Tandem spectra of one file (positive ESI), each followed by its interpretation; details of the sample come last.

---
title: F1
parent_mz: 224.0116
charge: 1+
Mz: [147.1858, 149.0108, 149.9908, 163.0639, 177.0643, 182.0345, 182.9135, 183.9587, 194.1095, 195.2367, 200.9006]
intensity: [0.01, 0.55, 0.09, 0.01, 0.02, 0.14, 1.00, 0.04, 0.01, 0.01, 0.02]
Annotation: Reads as inorganic or metal-containing ion. This scan alone may not settle the call. Estimated probability 0.77. RT 1098 s.

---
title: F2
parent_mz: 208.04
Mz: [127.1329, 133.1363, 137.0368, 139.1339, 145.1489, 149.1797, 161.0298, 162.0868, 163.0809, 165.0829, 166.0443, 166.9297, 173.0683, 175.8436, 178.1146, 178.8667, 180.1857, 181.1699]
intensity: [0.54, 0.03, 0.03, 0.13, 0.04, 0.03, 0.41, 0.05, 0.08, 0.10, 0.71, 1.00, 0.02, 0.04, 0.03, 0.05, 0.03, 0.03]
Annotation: Reads as inorganic or metal-containing ion. This scan alone may not settle the call. Estimated probability 0.78. RT 1098 s.

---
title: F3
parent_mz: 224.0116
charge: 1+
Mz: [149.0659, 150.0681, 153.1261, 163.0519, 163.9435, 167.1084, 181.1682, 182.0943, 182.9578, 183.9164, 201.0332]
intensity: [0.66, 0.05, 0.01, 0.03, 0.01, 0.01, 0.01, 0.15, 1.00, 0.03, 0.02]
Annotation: Reads as inorganic or metal-containing ion. This scan alone may not settle the call. Estimated probability 0.78. RT 1099 s.

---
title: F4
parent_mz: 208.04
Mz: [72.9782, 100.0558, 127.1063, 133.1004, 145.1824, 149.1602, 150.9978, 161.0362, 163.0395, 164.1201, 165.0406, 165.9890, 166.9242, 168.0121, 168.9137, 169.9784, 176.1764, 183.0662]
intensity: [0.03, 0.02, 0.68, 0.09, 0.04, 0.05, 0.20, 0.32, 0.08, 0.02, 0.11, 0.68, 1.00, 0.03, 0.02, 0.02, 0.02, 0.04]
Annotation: Reads as inorganic or metal-containing ion. This scan alone may not settle the call. Estimated probability 0.77. RT 1099 s.

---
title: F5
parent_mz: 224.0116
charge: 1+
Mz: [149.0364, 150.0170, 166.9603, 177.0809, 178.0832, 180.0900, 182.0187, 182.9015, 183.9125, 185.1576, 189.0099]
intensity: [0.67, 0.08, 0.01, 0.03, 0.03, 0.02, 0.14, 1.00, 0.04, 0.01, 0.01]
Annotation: Reads as inorganic or metal-containing ion. This scan alone may not settle the call. Estimated probability 0.77. RT 1100 s.

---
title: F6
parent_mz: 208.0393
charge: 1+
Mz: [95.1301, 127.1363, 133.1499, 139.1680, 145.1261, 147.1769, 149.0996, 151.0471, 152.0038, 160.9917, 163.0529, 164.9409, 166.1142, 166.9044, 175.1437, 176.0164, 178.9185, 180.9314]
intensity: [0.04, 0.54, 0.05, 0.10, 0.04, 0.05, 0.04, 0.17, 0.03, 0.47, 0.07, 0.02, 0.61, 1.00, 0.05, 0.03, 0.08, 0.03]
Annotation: Reads as inorganic or metal-containing ion. This scan alone may not settle the call. Estimated probability 0.77. RT 1100 s.

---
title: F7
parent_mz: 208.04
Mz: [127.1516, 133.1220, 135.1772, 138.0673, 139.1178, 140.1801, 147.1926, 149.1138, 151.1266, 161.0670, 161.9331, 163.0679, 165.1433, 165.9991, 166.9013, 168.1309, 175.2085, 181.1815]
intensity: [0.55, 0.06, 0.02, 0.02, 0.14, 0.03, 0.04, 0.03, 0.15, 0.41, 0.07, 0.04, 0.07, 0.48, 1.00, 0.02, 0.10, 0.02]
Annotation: Reads as inorganic or metal-containing ion. This scan alone may not settle the call. Estimated probability 0.78. RT 1102 s.

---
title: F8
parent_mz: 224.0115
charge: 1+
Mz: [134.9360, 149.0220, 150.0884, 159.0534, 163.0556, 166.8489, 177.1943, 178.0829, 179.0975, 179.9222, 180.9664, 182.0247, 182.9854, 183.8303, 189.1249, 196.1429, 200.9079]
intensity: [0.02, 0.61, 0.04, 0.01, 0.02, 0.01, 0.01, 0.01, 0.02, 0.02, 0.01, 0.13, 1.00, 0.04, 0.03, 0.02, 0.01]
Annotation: Reads as inorganic or metal-containing ion. This scan alone may not settle the call. Estimated probability 0.77. RT 1102 s.

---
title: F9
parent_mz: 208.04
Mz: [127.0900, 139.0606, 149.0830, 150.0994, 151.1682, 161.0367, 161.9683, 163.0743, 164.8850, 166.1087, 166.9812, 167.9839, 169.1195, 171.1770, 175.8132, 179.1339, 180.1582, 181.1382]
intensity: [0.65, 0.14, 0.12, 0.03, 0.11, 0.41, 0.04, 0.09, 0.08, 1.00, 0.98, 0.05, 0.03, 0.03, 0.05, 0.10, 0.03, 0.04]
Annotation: Reads as inorganic or metal-containing ion. This scan alone may not settle the call. Estimated probability 0.78. RT 1103 s.

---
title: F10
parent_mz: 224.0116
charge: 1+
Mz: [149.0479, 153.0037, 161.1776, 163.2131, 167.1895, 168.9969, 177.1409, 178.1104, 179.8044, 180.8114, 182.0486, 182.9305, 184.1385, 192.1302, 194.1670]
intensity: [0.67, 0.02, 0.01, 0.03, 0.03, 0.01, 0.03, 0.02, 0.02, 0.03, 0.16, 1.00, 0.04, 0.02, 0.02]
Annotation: Reads as inorganic or metal-containing ion. This scan alone may not settle the call. Estimated probability 0.78. RT 1104 s.

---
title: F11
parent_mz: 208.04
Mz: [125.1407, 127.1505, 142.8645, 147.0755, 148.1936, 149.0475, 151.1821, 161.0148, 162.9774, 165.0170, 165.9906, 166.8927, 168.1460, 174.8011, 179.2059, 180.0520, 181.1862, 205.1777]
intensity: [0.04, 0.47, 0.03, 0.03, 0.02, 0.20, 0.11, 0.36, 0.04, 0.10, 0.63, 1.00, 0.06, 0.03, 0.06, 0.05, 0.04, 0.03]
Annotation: Reads as inorganic or metal-containing ion. This scan alone may not settle the call. Estimated probability 0.78. RT 1104 s.

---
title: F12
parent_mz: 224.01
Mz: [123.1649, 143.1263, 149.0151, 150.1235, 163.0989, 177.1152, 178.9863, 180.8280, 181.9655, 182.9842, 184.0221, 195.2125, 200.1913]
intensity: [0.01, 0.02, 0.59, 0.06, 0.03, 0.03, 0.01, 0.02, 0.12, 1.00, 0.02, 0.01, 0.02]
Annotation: Reads as inorganic or metal-containing ion. This scan alone may not settle the call. Estimated probability 0.64. RT 1105 s.

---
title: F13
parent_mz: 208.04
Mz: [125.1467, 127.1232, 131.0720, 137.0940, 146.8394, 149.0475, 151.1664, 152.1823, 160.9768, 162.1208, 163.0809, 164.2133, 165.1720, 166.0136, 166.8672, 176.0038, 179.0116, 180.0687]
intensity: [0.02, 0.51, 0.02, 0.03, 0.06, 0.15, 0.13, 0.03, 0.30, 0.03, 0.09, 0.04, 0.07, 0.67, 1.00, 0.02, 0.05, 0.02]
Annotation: Reads as inorganic or metal-containing ion. This scan alone may not settle the call. Estimated probability 0.78. RT 1105 s.

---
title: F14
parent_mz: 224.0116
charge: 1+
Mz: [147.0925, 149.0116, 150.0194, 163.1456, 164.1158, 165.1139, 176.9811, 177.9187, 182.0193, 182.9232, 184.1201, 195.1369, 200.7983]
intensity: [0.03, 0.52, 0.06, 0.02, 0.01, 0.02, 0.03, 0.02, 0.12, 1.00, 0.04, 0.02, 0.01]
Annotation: Reads as inorganic or metal-containing ion. This scan alone may not settle the call. Estimated probability 0.78. RT 1106 s.

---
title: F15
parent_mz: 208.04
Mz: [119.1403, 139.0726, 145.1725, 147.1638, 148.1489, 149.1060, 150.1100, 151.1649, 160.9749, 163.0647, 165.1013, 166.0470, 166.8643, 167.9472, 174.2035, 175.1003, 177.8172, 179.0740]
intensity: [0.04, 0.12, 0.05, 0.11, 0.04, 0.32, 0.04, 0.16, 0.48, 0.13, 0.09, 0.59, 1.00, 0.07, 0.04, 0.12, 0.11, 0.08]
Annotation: Reads as inorganic or metal-containing ion. This scan alone may not settle the call. Estimated probability 0.73. RT 1106 s.

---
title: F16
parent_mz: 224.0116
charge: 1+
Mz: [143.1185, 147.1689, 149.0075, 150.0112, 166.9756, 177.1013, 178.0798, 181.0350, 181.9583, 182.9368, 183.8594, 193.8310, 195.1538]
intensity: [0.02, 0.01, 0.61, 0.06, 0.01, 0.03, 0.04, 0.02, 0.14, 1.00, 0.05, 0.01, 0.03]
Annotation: Reads as inorganic or metal-containing ion. This scan alone may not settle the call. Estimated probability 0.78. RT 1107 s.

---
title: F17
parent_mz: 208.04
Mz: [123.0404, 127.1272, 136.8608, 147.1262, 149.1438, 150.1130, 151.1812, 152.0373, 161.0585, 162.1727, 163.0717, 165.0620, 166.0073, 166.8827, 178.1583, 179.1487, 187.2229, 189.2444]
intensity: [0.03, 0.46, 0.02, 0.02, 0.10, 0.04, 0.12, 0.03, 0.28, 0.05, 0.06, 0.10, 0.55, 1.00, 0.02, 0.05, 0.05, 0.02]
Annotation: Reads as inorganic or metal-containing ion. This scan alone may not settle the call. Estimated probability 0.67. RT 1107 s.

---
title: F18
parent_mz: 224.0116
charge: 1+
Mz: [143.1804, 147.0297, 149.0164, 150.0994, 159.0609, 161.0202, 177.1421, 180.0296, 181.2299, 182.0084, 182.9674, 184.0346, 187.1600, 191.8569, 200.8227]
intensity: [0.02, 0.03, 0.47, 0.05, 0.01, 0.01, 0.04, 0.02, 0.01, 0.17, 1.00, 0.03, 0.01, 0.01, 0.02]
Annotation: Reads as inorganic or metal-containing ion. This scan alone may not settle the call. Estimated probability 0.78. RT 1108 s.

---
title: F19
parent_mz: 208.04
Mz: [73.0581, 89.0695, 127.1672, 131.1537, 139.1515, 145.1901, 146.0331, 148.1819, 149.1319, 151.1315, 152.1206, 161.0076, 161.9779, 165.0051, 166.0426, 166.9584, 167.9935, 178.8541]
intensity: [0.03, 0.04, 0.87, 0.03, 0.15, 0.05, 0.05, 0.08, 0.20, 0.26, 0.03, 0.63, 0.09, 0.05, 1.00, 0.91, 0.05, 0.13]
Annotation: Reads as inorganic or metal-containing ion. This scan alone may not settle the call. Estimated probability 0.73. RT 1109 s.

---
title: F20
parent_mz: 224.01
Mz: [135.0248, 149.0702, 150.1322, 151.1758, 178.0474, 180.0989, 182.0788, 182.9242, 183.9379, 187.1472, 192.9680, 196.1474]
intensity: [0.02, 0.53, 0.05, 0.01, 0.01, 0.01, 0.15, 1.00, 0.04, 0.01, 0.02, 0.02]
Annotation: Reads as inorganic or metal-containing ion. This scan alone may not settle the call. Estimated probability 0.56. RT 1110 s.

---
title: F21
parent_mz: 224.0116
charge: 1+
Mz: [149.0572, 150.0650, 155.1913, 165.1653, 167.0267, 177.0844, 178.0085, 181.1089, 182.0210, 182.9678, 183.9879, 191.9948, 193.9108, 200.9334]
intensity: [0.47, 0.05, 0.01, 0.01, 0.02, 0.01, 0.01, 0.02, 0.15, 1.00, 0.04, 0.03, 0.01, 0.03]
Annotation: Reads as inorganic or metal-containing ion. This scan alone may not settle the call. Estimated probability 0.78. RT 1111 s.

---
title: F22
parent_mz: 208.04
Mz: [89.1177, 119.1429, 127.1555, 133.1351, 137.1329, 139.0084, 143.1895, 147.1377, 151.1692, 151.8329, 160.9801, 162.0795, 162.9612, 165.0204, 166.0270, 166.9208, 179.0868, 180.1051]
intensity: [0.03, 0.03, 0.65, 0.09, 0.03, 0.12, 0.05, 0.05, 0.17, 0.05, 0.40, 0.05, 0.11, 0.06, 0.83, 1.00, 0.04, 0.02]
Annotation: Reads as inorganic or metal-containing ion. This scan alone may not settle the call. Estimated probability 0.76. RT 1111 s.

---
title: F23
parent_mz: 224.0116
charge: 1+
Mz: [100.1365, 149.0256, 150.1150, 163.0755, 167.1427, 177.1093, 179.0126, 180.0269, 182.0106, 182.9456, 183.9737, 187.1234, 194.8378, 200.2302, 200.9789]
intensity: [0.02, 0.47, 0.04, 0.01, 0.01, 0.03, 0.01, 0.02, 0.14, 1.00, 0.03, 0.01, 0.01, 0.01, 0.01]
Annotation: Reads as inorganic or metal-containing ion. This scan alone may not settle the call. Estimated probability 0.78. RT 1112 s.

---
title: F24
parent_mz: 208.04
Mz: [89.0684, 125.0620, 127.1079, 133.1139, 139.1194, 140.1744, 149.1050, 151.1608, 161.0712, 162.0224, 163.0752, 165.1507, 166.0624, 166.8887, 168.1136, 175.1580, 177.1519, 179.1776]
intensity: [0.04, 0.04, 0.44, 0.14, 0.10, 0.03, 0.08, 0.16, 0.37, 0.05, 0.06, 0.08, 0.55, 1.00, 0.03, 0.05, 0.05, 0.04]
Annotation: Reads as inorganic or metal-containing ion. This scan alone may not settle the call. Estimated probability 0.74. RT 1112 s.

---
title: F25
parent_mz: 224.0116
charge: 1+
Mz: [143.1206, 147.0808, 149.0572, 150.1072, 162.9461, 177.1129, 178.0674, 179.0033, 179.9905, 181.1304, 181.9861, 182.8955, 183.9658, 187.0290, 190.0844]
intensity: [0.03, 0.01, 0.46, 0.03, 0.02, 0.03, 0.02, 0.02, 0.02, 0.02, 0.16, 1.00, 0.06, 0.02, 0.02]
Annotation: Reads as inorganic or metal-containing ion. This scan alone may not settle the call. Estimated probability 0.78. RT 1113 s.

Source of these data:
Species: Thalassiosira pseudonana
MS platform: Thermo Scientific LTQ FT Ultra
Extract: 90:10 water:acetonitrile
Method: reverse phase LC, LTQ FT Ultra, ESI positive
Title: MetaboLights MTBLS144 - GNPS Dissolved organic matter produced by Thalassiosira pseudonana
